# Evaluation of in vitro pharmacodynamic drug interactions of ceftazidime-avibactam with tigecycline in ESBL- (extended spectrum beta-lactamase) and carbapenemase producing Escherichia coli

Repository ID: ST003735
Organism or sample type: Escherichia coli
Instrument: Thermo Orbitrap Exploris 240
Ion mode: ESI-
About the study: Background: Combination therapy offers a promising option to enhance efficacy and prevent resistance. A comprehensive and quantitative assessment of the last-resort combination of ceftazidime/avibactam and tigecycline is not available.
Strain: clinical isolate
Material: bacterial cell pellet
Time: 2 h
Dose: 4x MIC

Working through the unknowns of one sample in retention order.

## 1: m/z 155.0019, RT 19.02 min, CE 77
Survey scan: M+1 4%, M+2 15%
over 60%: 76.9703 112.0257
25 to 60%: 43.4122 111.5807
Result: Composition C3H7O5S-; not identified further. A better scan would help confirm this.

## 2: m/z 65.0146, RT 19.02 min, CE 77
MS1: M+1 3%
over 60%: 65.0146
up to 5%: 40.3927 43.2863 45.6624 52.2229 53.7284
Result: Composition C3HN2-; not identified further. A better scan would help confirm this.

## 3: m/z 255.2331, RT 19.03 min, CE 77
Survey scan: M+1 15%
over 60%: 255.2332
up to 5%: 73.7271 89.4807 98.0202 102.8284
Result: Best ion formula, uncertain: C16H31O2-. A better scan would help confirm this.

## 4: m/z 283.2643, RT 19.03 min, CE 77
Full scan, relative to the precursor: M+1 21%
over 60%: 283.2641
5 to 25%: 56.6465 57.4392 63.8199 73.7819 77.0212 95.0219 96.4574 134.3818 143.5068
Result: Composition C18H35O2-; not identified further. A better scan would help confirm this.

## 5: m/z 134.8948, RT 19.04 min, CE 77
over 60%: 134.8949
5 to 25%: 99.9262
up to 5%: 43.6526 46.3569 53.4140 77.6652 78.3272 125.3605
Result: Likely inorganic or metal-containing ion. A better scan would help confirm this.

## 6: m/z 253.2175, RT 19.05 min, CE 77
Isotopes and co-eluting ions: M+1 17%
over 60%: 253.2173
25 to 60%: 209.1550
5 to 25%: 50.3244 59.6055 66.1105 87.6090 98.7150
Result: Composition C16H29O2-; not identified further. A better scan would help confirm this.

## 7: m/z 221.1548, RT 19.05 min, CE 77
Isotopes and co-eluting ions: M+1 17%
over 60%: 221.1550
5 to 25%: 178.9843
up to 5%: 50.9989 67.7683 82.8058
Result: Best ion formula, uncertain: C14H21O2-. A better scan would help confirm this.

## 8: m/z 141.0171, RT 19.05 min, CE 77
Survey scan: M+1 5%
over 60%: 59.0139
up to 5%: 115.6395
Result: Composition C4H6NaO4-; not identified further. This ion alone may not settle the call.
Annotated peaks: m/z 59.0139 C2H3O2- (loss of C2H3NaO2)

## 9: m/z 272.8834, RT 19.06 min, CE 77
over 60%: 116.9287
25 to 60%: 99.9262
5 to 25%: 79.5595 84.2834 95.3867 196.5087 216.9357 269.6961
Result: Likely inorganic or metal-containing ion. A better scan would help confirm this.

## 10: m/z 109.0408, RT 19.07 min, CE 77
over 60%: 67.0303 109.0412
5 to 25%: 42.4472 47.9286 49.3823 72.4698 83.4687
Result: Composition C5H5N2O-; not identified further. A better scan would help confirm this.

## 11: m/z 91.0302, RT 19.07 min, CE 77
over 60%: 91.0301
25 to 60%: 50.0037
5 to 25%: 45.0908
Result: C5H3N2-; most likely C5H4N2 as [M-H]-. No structure assigned. A better scan would help confirm this.
Annotated peaks: m/z 50.0037 C3N- (loss of C2H3N); m/z 91.0301 precursor
Structure candidates for C5H4N2 [M-H]-, most likely first: Pyrrole-2-carbonitrile, N#Cc1ccc[nH]1: 0.39; 1H-pyrrole-3-carbonitrile, N#Cc1cc[nH]c1: 0.09; not listed: 0.52

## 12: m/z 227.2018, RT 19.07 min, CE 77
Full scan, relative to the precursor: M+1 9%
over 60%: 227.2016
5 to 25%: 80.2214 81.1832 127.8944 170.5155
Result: Best ion formula, uncertain: C14H27O2-. A better scan would help confirm this.

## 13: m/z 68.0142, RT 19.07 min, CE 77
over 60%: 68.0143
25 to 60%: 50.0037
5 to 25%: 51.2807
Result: C3H2NO-; most likely C3H3NO as [M-H]-. No structure assigned. A better scan would help confirm this.
Annotated peaks: m/z 50.0037 C3N- (loss of H2O); m/z 68.0143 precursor

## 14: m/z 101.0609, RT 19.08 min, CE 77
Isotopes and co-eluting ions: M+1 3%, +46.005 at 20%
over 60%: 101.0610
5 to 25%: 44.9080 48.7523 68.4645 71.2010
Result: Best ion formula, uncertain: C5H9O2-. A better scan would help confirm this.

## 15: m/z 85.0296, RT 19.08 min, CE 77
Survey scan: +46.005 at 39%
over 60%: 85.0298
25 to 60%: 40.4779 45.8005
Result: Best ion formula, uncertain: C4H5O2-. A better scan would help confirm this.
